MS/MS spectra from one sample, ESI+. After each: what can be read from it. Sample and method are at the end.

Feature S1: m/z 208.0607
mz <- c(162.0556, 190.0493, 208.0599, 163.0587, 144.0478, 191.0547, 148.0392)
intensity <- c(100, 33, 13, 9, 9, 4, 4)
Losses from the precursor: H2O to 190.0493, CH2O2 to 162.0556. C10H10NO4+; most likely C10H9NO4 as [M+H]+. No structure assigned. This scan alone may not settle the call. RT = 91 s

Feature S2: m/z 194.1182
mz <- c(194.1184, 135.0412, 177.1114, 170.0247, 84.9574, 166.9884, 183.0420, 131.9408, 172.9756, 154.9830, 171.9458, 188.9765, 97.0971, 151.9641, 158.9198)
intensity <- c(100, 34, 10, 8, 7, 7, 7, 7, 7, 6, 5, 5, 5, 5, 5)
Ion formula C11H16NO2+; adduct and structure open. This scan alone may not settle the call. RT = 98 s

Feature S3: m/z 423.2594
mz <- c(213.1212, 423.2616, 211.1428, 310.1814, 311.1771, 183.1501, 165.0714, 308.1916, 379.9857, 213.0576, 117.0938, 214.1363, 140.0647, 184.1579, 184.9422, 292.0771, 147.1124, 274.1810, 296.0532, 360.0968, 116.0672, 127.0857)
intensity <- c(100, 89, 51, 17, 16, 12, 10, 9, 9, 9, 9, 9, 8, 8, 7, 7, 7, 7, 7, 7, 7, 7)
Ion formula C21H35N4O5+; adduct and structure open. This scan alone may not settle the call. RT = 111 s

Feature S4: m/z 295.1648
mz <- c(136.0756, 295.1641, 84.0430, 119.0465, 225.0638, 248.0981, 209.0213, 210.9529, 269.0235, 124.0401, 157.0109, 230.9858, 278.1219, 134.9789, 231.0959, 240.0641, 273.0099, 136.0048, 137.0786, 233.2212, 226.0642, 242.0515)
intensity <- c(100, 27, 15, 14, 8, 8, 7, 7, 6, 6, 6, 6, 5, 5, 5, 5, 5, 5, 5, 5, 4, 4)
Fragment formulas: 136.0756 C8H10NO+, 124.0401 C6H6NO2+. C15H23N2O4+; most likely C15H22N2O4 as [M+H]+. No structure assigned. Class: Carboxylic acids and derivatives. RT = 112 s

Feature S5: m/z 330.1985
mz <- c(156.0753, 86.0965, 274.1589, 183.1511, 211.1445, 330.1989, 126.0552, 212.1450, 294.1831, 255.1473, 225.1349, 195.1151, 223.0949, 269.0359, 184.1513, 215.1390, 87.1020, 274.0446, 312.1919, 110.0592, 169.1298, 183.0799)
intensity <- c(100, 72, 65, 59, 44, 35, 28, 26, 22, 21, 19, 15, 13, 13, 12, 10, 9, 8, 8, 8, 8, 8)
By mass alone: 126.0552 C6H8NO2+, 86.0965 C5H12N+. Commonly read as 86.0965 (leucine or isoleucine immonium), though other structures fit. RT = 115 s

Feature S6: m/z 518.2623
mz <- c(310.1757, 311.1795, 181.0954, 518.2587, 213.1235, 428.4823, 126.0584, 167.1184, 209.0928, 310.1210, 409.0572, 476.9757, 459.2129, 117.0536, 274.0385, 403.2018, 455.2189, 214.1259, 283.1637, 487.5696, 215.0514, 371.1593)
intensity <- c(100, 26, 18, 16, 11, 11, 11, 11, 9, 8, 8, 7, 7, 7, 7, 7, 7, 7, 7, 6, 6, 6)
C25H36N5O7+; most likely C25H35N5O7 as [M+H]+. No structure assigned. This scan alone may not settle the call. RT = 123 s.
Chance of each structure for C25H35N5O7 [M+H]+: O=C1CCC(C(=O)N2CCCC2C(=O)N2CCCC2C(=O)N2CCCC2C(=O)N2CCCC2C(=O)O)N1 (in silico) (0.15); none of these (0.85)

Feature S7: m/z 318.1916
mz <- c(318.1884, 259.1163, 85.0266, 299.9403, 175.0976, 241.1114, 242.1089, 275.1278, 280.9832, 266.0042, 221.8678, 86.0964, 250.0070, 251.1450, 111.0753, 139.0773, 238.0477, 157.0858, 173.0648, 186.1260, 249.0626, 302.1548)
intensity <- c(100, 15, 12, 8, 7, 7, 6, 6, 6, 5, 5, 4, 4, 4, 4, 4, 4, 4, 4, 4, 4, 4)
Losses from the precursor: C3H9N to 259.1163. By mass alone: 157.0858 C8H13O3+, 86.0964 C5H12N+. Commonly read as 86.0964 (leucine or isoleucine immonium), though other structures fit. RT = 127 s

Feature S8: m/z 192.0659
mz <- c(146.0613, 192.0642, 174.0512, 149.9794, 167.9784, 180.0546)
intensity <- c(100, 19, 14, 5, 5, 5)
Ion formula C10H10NO3+; adduct and structure open. This scan alone may not settle the call. RT = 129 s

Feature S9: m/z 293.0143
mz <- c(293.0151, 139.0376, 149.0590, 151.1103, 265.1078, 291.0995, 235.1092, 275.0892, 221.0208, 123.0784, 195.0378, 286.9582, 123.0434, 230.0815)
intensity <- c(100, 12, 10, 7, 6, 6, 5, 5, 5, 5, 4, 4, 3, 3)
Ion formula probably C9H10N4NaO2S2+. This scan alone may not settle the call. RT = 132 s

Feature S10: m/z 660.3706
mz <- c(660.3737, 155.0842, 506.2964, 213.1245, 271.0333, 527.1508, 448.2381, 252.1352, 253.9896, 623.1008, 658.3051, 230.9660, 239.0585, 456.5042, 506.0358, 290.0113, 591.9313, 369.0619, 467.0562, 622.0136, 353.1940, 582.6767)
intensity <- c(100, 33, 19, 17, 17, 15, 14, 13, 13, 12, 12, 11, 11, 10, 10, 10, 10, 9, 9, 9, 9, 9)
Ion formula C32H50N7O8+; adduct and structure open. This scan alone may not settle the call. RT = 132 s

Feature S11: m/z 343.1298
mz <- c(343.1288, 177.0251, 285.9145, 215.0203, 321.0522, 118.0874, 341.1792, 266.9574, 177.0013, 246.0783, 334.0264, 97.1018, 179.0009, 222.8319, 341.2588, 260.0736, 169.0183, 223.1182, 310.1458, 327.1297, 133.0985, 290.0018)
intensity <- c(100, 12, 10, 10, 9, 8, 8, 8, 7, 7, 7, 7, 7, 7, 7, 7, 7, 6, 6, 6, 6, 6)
Ion formula probably C18H19N2O5+. This scan alone may not settle the call. RT = 136 s

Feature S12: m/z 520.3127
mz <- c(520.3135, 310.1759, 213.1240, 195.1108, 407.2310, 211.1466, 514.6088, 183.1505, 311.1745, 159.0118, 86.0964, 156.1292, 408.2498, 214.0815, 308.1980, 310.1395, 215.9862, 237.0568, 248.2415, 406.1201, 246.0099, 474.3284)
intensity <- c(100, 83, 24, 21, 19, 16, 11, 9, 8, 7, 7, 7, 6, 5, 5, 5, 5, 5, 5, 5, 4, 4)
C26H42N5O6+; most likely C26H41N5O6 as [M+H]+. No structure assigned. Class: Polypeptides. This scan alone may not settle the call. RT = 137 s.
Chance of each structure for C26H41N5O6 [M+H]+: CCC(C)C(N)C(=O)N1CCCC1C(=O)N1CCCC1C(=O)N1CCCC1C(=O)N1CCCC1C(=O)O (in silico) (0.10); CC(C)CC(N)C(=O)N1CCCC1C(=O)N1CCCC1C(=O)N1CCCC1C(=O)N1CCCC1C(=O)O (in silico) (0.07); none of these (0.83)

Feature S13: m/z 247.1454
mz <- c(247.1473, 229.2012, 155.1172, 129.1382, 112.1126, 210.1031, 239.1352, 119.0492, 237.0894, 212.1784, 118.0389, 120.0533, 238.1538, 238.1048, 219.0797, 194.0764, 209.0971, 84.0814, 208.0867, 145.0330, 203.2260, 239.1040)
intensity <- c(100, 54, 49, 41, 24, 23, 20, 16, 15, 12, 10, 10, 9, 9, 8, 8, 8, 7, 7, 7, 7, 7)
By mass alone: 129.1382 C7H17N2+, 112.1126 C7H14N+, 84.0814 C5H10N+. RT = 148 s

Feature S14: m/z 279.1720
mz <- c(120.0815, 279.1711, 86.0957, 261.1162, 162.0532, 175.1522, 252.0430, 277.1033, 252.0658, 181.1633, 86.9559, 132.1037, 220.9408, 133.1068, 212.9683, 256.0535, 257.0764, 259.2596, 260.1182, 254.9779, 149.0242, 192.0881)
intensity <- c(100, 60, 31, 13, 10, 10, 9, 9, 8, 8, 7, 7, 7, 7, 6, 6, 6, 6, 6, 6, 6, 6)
Fragments: 149.0242 C8H5O3+, 120.0815 C8H10N+, 86.0957 C5H12N+. C15H23N2O3+; most likely C15H22N2O3 as [M+H]+. No structure assigned. Class: Carboxylic acids and derivatives. RT = 150 s

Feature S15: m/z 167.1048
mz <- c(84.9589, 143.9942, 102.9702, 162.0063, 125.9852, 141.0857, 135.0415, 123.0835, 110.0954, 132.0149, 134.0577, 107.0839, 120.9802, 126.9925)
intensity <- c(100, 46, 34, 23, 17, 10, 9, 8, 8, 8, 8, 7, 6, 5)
Likely inorganic or metal-containing ion. This scan alone may not settle the call. RT = 150 s

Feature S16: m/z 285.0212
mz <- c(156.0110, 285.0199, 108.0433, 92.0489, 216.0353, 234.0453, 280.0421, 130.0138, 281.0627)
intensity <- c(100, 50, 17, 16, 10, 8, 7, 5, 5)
Main product ions: 156.0110 C6H6NO2S+, 92.0489 C6H6N+. Likely Sulfachloropyridazine, Nc1ccc(S(=O)(=O)Nc2ccc(Cl)nn2)cc1 (C10H9ClN4O2S, [M+H]+). Class: Benzene and substituted derivatives. RT = 153 s.
Chance of each structure for C10H9ClN4O2S [M+H]+: Sulfachloropyridazine, Nc1ccc(S(=O)(=O)Nc2ccc(Cl)nn2)cc1 (0.86); Sulfaclozine, Nc1ccc(S(=O)(=O)Nc2cncc(Cl)n2)cc1 (0.04); none of these (0.10)

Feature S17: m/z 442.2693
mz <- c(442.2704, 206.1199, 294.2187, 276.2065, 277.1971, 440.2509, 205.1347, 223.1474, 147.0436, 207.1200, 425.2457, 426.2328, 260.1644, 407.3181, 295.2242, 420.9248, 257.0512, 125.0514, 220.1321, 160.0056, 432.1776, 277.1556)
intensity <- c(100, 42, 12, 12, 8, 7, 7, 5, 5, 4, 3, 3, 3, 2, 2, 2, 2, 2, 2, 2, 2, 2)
Ion formula probably C25H36N3O4+. This scan alone may not settle the call. RT = 154 s

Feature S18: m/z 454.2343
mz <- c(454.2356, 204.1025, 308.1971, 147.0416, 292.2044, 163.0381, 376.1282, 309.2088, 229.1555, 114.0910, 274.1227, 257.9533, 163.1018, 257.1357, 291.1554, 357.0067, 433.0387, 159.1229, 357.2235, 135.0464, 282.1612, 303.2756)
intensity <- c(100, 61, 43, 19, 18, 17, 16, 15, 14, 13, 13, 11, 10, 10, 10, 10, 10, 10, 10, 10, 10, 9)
Fragments: 308.1971 C16H26N3O3+, 292.2044 C21H26N+, 204.1025 C12H14NO2+, 163.0381 C9H7O3+. Tentatively Cenerimod, CCc1cc(-c2noc(-c3cc(OC)nc(C4CCCC4)c3)n2)cc(C)c1OCC(O)CO (C25H31N3O5, [M+H]+). RT = 157 s.
Chance of each structure for C25H31N3O5 [M+H]+: Cenerimod, CCc1cc(-c2noc(-c3cc(OC)nc(C4CCCC4)c3)n2)cc(C)c1OCC(O)CO (0.58); none of these (0.42)

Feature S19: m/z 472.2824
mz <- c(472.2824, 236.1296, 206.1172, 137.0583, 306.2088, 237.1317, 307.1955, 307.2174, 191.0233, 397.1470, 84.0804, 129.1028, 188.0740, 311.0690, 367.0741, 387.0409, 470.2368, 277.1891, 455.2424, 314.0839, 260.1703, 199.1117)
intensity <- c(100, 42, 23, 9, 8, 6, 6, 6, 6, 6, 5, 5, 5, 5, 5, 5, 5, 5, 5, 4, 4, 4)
C26H38N3O5+; most likely C26H37N3O5 as [M+H]+. No structure assigned. Class: Phenols. This scan alone may not settle the call. RT = 159 s

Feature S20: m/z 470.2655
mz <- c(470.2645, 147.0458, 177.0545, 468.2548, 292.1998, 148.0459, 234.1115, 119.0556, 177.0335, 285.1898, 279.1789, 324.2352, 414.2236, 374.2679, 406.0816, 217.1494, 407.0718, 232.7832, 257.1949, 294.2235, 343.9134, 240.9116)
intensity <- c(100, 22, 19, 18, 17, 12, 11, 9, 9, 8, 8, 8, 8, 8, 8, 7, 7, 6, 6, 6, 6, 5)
Ion formula probably C26H36N3O5+. This scan alone may not settle the call. RT = 163 s

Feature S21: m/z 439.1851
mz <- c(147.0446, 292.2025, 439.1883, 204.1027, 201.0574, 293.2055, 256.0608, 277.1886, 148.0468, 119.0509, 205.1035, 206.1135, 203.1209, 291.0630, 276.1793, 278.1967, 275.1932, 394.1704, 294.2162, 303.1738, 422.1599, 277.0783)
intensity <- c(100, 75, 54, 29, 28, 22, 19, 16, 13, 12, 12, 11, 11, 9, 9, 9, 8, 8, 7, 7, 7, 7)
Ion formula probably C24H27N2O6+. This scan alone may not settle the call. RT = 165 s

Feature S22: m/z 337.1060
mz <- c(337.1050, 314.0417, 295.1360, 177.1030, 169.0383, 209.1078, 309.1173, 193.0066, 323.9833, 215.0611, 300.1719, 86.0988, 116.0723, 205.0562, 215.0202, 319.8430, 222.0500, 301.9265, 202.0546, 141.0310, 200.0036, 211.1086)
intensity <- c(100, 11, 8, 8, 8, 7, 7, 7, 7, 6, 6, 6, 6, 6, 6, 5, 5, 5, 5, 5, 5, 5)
Ion formula probably C18H18NaO5+. This ion alone may not settle the call. RT = 165 s

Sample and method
Organism or sample type: Homo sapiens
Mass spectrometer: impact
Time: day 12
Material: feces
Clinical group: healthy
Method: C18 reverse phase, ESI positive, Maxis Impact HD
Extract: ethanol-water (9:1)
Study: Malawi Legume Study
